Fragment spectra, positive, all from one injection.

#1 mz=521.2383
{301.2163, 100}(C20H29O2+)  {313.2168, 65}(C21H29O2+)  {295.2061, 52}(C21H27O+)  {331.2257, 48}(C19H32NaO3+)
{345.2059, 31}(C21H29O4+)  {319.2264, 25}(C20H31O3+)  {283.2058, 21}(C20H27O+)  {253.1960, 21}(C19H25+)
{227.1797, 11}(C17H23+)  {277.1942, 11}  {267.2115, 11}(C20H27+)  {271.2055, 11}(C19H27O+)
{285.2222, 9}(C20H29O+)  {141.0182, 9}(C6H5O4+)  {349.2357, 9}(C19H34NaO4+)  {175.1131, 8}
{346.2106, 8}  {302.2184, 7}  {201.1269, 6}(C14H17O+)  {145.1007, 6}(C11H13+)
{157.1003, 6}  {314.2212, 6}  {253.1618, 6}  {296.2090, 6}
{347.2173, 5}  {161.1327, 5}(C12H17+)  {211.1491, 5}(C16H19+)  {171.1169, 5}(C13H15+)
{159.1168, 5}(C12H15+)  {521.2387, 4}(C25H38NaO10+ (precursor))  {159.0287, 4}(C6H7O5+)  {161.0967, 4}(C11H13O+)
{255.2128, 4}  {143.0839, 4}  {201.1612, 4}  {133.1027, 4}
-> Best ion formula, uncertain: C25H38NaO10+. Another ion of the same compound would help confirm this. It comes off at 4.0 min.

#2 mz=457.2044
{281.1730, 100}(C14H26NaO4+)  {279.1935, 45}(C15H28NaO3+)  {282.1760, 11}  {280.1985, 10}
{455.2261, 10}  {457.2059, 9}(C20H34NaO10+ (precursor))  {318.1067, 7}  {221.1550, 7}
{161.0963, 4}(C11H13O+)  {175.1448, 4}  {401.1951, 4}  {187.1483, 4}
{121.1023, 4}  {217.1602, 4}  {147.1133, 4}  {133.1021, 3}
{142.9390, 3}  {185.1302, 3}  {123.0815, 3}  {205.1565, 3}
{277.1768, 3}
-> C20H34NaO10+; most likely C20H34O10 as [M+Na]+. No structure assigned. Another ion of the same compound would help confirm this. It comes off at 4.1 min.

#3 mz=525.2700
{301.2164, 100}(C20H29O2+)  {313.2167, 60}(C21H29O2+)  {295.2066, 40}(C21H27O+)  {331.2276, 38}(C21H31O3+)
{319.2269, 28}(C20H31O3+)  {253.1945, 25}(C19H25+)  {283.2062, 23}(C20H27O+)  {302.2196, 20}
{332.2305, 17}  {227.1798, 14}(C17H23+)  {314.2196, 13}  {296.2084, 13}
{255.2104, 12}(C19H27+)  {277.1942, 12}  {271.2057, 10}(C19H27O+)  {315.2290, 10}
{141.0186, 9}(C6H5O4+)  {349.2359, 9}  {267.2107, 9}(C20H27+)  {285.2230, 9}
{297.2186, 8}  {254.1988, 8}  {205.1590, 7}(C14H21O+)  {185.0961, 7}(C13H13O+)
{284.2104, 7}  {121.1024, 6}  {145.1008, 6}(C11H13+)  {147.1165, 6}(C11H15+)
{159.1167, 6}(C12H15+)  {347.2210, 6}(C21H31O4+)  {273.2217, 5}(C19H29O+)  {171.1171, 5}(C13H15+)
{265.1981, 5}  {251.1796, 5}(C19H23+)  {348.2178, 5}  {157.1018, 5}(C12H13+)
-> C27H41O10+; most likely C27H40O10 as [M+H]+. No structure assigned. Class: Steroids and steroid derivatives. It comes off at 4.1 min.
Chance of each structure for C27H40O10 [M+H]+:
CC12CC(=O)C3C(CCC4CC(O)CCC43C)C1CCC2C(=O)COC1OC(C(=O)O)C(O)C(O)C1O (0.08)
CC12CC(=O)C3C(CCC4CC(OC5OC(C(=O)O)C(O)C(O)C5O)CCC43C)C1CCC2C(=O)CO (0.07)
CC12CCC(=O)CC1CCC1C2CCC2(C)C1CCC2(O)C(=O)COC1OC(C(=O)O)C(O)C(O)C1O (in silico) (0.03)
none of these (0.82)

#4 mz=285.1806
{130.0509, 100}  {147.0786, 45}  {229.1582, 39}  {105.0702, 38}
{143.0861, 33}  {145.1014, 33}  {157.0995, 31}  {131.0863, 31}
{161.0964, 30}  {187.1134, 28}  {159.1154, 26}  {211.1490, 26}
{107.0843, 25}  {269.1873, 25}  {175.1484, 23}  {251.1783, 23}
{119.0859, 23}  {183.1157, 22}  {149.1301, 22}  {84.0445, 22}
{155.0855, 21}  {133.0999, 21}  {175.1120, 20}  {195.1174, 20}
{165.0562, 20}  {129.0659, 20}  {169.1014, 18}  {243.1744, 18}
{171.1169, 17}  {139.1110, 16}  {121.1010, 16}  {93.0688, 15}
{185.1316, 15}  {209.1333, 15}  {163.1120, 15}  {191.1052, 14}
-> The ion is C14H25N2O4+. This scan alone may not settle the call. It comes off at 4.1 min.

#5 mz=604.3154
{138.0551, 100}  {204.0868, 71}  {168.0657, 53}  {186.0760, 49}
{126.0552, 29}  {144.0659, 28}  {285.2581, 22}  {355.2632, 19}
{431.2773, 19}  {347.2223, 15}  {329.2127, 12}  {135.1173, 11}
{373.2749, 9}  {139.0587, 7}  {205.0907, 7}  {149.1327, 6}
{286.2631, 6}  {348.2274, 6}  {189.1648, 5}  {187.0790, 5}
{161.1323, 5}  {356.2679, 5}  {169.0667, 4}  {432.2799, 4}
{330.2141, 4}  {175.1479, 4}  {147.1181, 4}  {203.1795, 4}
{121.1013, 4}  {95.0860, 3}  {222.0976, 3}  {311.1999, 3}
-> By mass alone: 168.0657 C8H10NO3+, 161.1323 C12H17+, 149.1327 C11H17+, 144.0659 C6H10NO3+, 138.0551 C7H8NO2+, 135.1173 C10H15+, 126.0552 C6H8NO2+. No formula scored well. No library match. It comes off at 4.1 min.

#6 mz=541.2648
{329.2108, 100}(C21H29O3+)  {347.2213, 78}(C21H31O4+)  {311.2009, 30}(C21H27O2+)  {330.2151, 27}
{271.2054, 27}(C19H27O+)  {348.2230, 20}  {253.1969, 19}  {269.1911, 17}(C19H25O+)
{299.2009, 16}(C20H27O2+)  {281.1743, 12}(C16H25O4+)  {225.1651, 12}  {243.1751, 10}(C17H23O+)
{303.1970, 10}  {149.1328, 8}(C11H17+)  {312.2078, 8}  {289.2169, 8}(C19H29O2+)
{141.0190, 8}(C6H5O4+)  {293.1903, 8}(C21H25O+)  {365.2335, 8}(C21H33O5+)  {251.1779, 6}
{270.1953, 6}  {317.2094, 5}  {147.1176, 5}(C11H15+)  {241.1608, 5}
{272.2095, 5}  {331.2171, 5}  {287.1983, 5}  {283.2079, 5}
{247.1347, 5}  {171.1173, 4}(C13H15+)  {135.1151, 4}  {187.1138, 4}
{159.1171, 4}(C12H15+)  {185.1295, 4}  {300.2033, 4}  {255.2081, 4}
-> Tentatively CC12CCC(OC3OC(C(=O)O)C(O)C(O)C3O)CC1CCC1C2C(=O)CC2(C)C1CCC2(O)C(=O)CO or a related isomer (C27H40O11, [M+H]+). Class: Steroids and steroid derivatives. It comes off at 4.1 min.
Chance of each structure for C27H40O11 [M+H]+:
CC12CCC(OC3OC(C(=O)O)C(O)C(O)C3O)CC1CCC1C2C(=O)CC2(C)C1CCC2(O)C(=O)CO (0.33)
CC12CCC(O)CC1CCC1C2C(=O)CC2(C)C1CCC2(O)C(=O)COC1OC(C(=O)O)C(O)C(O)C1O (0.23)
none of these (0.44)

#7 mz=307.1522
{85.0287, 100}(C4H5O2+)  {144.1023, 14}  {121.1013, 9}(C9H13+)  {93.0703, 9}(C7H9+)
{107.0485, 8}(C7H7O+)  {307.1505, 8}(C15H24NaO5+ (precursor))  {131.0860, 5}(C10H11+)  {149.0963, 4}(C10H13O+)
{79.0548, 4}(C6H7+)  {251.1283, 4}  {91.0548, 3}
-> Best ion formula, uncertain: C15H24NaO5+. This spectrum alone may not be enough to confirm it. It comes off at 4.2 min.

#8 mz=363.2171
{163.1121, 100}(C11H15O+)  {361.2025, 33}  {121.0658, 16}(C8H9O+)  {164.1152, 13}
{145.1021, 12}(C11H13+)  {119.0857, 9}(C9H11+)  {241.1593, 9}(C17H21O+)  {135.0793, 8}
{123.0813, 8}(C8H11O+)  {107.0857, 7}(C8H11+)  {169.1000, 7}  {139.0753, 7}(C8H11O2+)
{239.1453, 7}  {121.1028, 7}  {157.0996, 7}  {283.1703, 7}(C19H23O2+ (loss of C2H8O3))
{285.1828, 7}  {343.1899, 7}  {173.0952, 6}  {265.1587, 6}(C19H21O+ (loss of C2H10O4))
{284.1782, 6}  {258.1620, 6}  {97.0660, 6}  {161.0956, 6}(C11H13O+)
{159.0809, 6}(C11H11O+)  {149.0961, 6}(C10H13O+)  {325.1800, 6}  {267.1711, 6}
{183.1152, 5}  {301.1760, 5}  {297.1842, 5}  {135.1160, 5}(C10H15+)
{105.0681, 5}  {147.0811, 5}(C10H11O+)  {242.1661, 5}  {131.0867, 5}(C10H11+)
-> C21H31O5+; most likely C21H30O5 as [M+H]+. No structure assigned. It comes off at 4.2 min.
Chance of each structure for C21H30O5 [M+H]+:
Hydrocortisone, CC12CCC(=O)C=C1CCC1C2C(O)CC2(C)C1CCC2(O)C(=O)CO (0.25)
ludongnin G, COC1OCC2(C)CCCC3(COC(=O)C45CC(CCC43)C(C)C5=O)C12 (0.12)
CC12CCC(=O)C=C1CCC(C1CCC(O)(C(=O)CO)C1(C)C)C2C=O (0.04)
CC12CCC(=O)C=C1CCC1C2C(=O)CC2(C)C(C(O)CO)CCC12O (0.03)
none of these (0.56)

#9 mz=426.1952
{165.0912, 100}(C10H13O2+)  {283.1723, 19}(C16H27O2S+)  {424.1916, 18}  {203.1044, 15}
{169.1005, 11}(C13H13+)  {251.1856, 11}(C12H27O5+)  {166.0933, 9}  {177.0904, 9}(C11H13O2+)
{171.1156, 9}  {143.0852, 8}(C11H11+)  {149.0956, 8}(C10H13O+)  {135.1155, 8}
{205.1205, 8}  {137.0977, 8}  {284.1714, 7}  {255.1749, 7}(C18H23O+)
{273.1835, 7}  {182.0490, 7}(C5H12NO4S+)  {126.0214, 7}(C2H8NO3S+)  {96.0895, 6}
{105.0697, 6}(C8H9+)  {97.1010, 6}(C7H13+)  {179.1073, 6}(C11H15O2+)  {250.1054, 6}
{253.1845, 6}  {139.0762, 6}(C8H11O2+)  {187.1140, 6}  {423.2351, 6}
{204.1095, 6}  {217.1227, 6}(C14H17O2+)  {109.1031, 6}  {213.1227, 6}
{301.1803, 5}(C19H25O3+)  {125.0984, 5}  {203.1394, 5}  {285.1859, 5}(C19H25O2+)
-> Best ion formula, uncertain: C21H32NO6S+. It comes off at 4.2 min.

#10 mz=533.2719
{533.2723, 100}(C27H42NaO9+ (precursor))  {357.2409, 76}(C21H34NaO3+)  {355.2258, 32}(C21H32NaO3+)  {531.2560, 27}
{358.2420, 16}  {199.0217, 13}(C6H8NaO6+)  {356.2311, 9}  {302.9907, 6}
{359.2493, 3}  {359.1454, 3}  {283.2420, 3}  {217.0336, 3}
{181.0112, 2}
-> C27H42NaO9+; most likely C27H42O9 as [M+Na]+. No structure assigned. Class: Steroids and steroid derivatives. This scan alone may not settle the call. It comes off at 4.2 min.

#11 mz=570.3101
{412.3213, 100}(C27H42NO2+)  {510.2879, 99}(C27H44NO6S+ (loss of C2H4O2))  {570.3077, 81}(C29H48NO8S+ (precursor))  {299.2373, 81}(C21H31O+)
{353.1788, 65}(C19H29O4S+)  {283.2414, 58}  {281.2263, 46}(C21H29+)  {255.2125, 43}
{463.2494, 39}  {413.3252, 36}  {430.3301, 35}  {511.2885, 31}
{472.3420, 29}(C29H46NO4+ (loss of H2O4S))  {161.1328, 25}(C12H17+)  {394.3088, 23}(C24H42O4+•)  {354.1810, 21}
{492.2770, 21}(C27H42NO5S+ (loss of C2H6O3))  {317.2502, 21}  {273.2221, 20}(C19H29O+)  {141.0180, 19}(C6H5O4+)
{300.2405, 15}  {365.2825, 15}  {301.2527, 13}(C21H33O+)  {257.2285, 13}
{284.2455, 13}  {493.2794, 12}(C27H41O8+ (loss of C2H7NS))  {147.1178, 12}(C11H15+)  {464.2563, 12}
{159.1181, 12}  {431.3369, 12}  {307.1475, 12}  {256.2195, 12}(C19H28+•)
{315.2328, 11}(C21H31O2+)  {552.3050, 11}  {454.3336, 11}  {121.1017, 11}(C9H13+)
-> C29H48NO8S+; most likely C29H47NO8S as [M+H]+. No structure assigned. Class: Steroids and steroid derivatives. It comes off at 4.2 min.

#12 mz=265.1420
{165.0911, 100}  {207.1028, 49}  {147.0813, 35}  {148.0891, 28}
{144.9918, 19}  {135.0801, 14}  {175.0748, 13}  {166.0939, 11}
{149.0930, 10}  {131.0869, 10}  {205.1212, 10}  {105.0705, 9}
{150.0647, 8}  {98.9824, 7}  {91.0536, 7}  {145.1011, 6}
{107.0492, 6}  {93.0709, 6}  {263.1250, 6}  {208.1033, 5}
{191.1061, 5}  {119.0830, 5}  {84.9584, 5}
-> By mass alone: 145.1011 C11H13+, 135.0801 C9H11O+, 107.0492 C7H7O+. No formula scored well. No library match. It comes off at 4.3 min.

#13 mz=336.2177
{85.0289, 100}(C4H5O2+)  {147.1166, 64}(C11H15+)  {336.2180, 27}(C19H30NO4+ (precursor))  {277.1457, 22}
{105.0698, 22}(C8H9+)  {133.1017, 21}(C10H13+)  {175.1113, 20}(C12H15O+)  {144.1013, 13}(C7H14NO2+)
{131.0863, 10}(C10H11+)  {119.0864, 9}(C9H11+)  {93.0712, 7}  {107.0852, 7}(C8H11+)
{81.0711, 7}  {109.0651, 7}(C7H9O+)  {117.0690, 6}  {134.1042, 6}
{145.1005, 5}(C11H13+)  {91.0548, 5}(C7H7+)  {157.0470, 5}  {98.9751, 4}
{129.0736, 4}  {176.1173, 4}  {135.1139, 4}  {299.2369, 3}
{119.0484, 3}  {86.0293, 3}
-> Tentatively the lipid CAR 12:4 (C19H29NO4, [M+H]+). It comes off at 4.3 min.

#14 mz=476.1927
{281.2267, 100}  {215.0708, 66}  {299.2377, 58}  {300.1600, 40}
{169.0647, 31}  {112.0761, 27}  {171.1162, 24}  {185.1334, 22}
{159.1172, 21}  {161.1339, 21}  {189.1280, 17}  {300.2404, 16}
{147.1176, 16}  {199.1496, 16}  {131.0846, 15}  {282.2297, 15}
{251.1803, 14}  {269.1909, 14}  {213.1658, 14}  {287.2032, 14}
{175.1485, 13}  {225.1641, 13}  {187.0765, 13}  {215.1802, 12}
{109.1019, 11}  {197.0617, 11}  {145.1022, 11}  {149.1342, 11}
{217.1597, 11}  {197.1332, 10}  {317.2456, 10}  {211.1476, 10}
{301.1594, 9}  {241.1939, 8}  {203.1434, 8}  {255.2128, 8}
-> Losses from the precursor: C6H8O6 to 300.1600. By mass alone: 159.1172 C12H15+, 112.0761 C6H10NO+. No formula scored well. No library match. It comes off at 4.3 min.

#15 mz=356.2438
{135.1169, 100}(C10H15+)  {356.2436, 87}(C19H34NO5+ (precursor))  {107.0855, 39}(C8H11+)  {93.0701, 27}(C7H9+)
{153.1270, 25}(C10H17O+)  {144.1023, 24}(C7H14NO2+)  {109.1015, 18}(C8H13+)  {97.0653, 16}(C6H9O+)
{85.0288, 12}(C4H5O2+)  {79.0542, 11}(C6H7+)  {136.1209, 9}  {120.0446, 8}(C7H6NO+)
{95.0854, 7}(C7H11+)  {213.0760, 7}(C10H13O5+)  {81.0693, 7}(C6H9+)  {297.1687, 6}
{71.0497, 5}(C4H7O+)  {145.0490, 4}  {111.0816, 3}  {129.0796, 3}
-> C19H34NO5+; most likely C19H33NO5 as [M+H]+. No structure assigned. It comes off at 4.3 min.

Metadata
Organism or sample type: Homo sapiens
Instrument: maXis
Sample: clinical group: pregnant; treatment: after probiotic supplement; method: C18 RP-UHPLC, positive, Bruker maXis Impact; material: urine
Data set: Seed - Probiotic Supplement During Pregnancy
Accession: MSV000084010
